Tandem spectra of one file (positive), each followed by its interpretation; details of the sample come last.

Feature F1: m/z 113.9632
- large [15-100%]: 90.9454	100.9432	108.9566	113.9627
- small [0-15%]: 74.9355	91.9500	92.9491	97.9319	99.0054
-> Likely inorganic or metal-containing ion. (p = 0.80). It comes off at 753 s.

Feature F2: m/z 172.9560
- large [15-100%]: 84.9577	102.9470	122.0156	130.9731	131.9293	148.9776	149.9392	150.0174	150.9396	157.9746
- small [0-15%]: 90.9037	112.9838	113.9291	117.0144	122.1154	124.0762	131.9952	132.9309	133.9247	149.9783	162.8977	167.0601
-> Likely inorganic or metal-containing ion. A better scan would help confirm this. (p = 0.78). It comes off at 767 s.

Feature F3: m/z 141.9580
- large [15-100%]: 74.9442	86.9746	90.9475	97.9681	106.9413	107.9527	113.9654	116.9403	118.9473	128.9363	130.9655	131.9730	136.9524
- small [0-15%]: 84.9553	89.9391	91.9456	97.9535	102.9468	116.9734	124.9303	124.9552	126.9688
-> Likely inorganic or metal-containing ion. (p = 0.80). It comes off at 759 s.

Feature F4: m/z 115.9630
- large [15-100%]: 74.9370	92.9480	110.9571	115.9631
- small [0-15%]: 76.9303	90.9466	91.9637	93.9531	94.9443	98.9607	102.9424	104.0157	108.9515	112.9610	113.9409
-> Likely inorganic or metal-containing ion. (p = 0.80). It comes off at 728 s.

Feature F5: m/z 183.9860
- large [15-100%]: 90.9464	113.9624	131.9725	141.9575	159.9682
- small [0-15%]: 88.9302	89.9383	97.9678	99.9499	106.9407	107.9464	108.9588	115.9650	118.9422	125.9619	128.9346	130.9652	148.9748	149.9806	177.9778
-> Likely inorganic or metal-containing ion. (p = 0.80). It comes off at 767 s.

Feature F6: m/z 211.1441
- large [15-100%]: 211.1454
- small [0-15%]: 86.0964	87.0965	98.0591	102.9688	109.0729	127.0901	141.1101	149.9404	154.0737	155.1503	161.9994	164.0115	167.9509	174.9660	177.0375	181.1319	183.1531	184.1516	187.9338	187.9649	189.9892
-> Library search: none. No formula scored well. Mass differences fit CH2O to 181.1319. Fragments with one fitting formula: 86.0964 C5H12N+. Often a marker: 86.0964 (leucine or isoleucine immonium); isomers are possible. It comes off at 760 s.

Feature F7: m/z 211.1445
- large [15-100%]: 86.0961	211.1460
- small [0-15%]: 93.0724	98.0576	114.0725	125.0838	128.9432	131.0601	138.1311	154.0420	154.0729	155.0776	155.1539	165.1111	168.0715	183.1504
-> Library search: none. No formula scored well. Fragments with one fitting formula: 155.1539 C9H19N2+, 86.0961 C5H12N+. Often a marker: 86.0961 (leucine or isoleucine immonium); isomers are possible. It comes off at 717 s.

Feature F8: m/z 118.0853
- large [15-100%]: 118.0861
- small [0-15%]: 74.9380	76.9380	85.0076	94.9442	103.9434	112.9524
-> Tentative composition C5H12NO2+. A better scan would help confirm this. It comes off at 736 s.

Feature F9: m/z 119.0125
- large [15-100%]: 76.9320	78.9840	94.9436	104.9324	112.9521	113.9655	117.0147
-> Likely inorganic or metal-containing ion. (p = 0.80). It comes off at 697 s.

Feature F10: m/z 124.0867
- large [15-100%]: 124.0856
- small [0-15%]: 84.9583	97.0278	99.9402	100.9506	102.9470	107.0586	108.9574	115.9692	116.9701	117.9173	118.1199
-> Tentative composition C6H10N3+. A better scan would help confirm this. It comes off at 733 s.

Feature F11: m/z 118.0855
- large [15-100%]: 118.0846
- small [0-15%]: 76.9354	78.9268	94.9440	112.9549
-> The ion is C5H12NO2+. A better scan would help confirm this. It comes off at 700 s.

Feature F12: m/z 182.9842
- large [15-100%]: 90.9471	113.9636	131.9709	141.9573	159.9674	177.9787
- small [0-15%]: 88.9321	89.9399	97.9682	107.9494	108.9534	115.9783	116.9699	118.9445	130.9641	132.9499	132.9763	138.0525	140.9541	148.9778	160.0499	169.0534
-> Likely inorganic or metal-containing ion. (p = 0.80). It comes off at 755 s.

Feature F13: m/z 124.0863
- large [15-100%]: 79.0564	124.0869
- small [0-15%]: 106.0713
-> The ion is C6H10N3+. A better scan would help confirm this. It comes off at 700 s.

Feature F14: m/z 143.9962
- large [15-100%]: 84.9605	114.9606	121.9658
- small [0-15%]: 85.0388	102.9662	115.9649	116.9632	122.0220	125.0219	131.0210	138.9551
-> Likely inorganic or metal-containing ion. (p = 0.80). It comes off at 742 s.

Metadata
Organism: Escherichia coli
MS platform: maXis 4G
Sample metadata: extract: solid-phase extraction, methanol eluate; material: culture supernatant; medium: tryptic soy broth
Study: AMG Bloom Attack
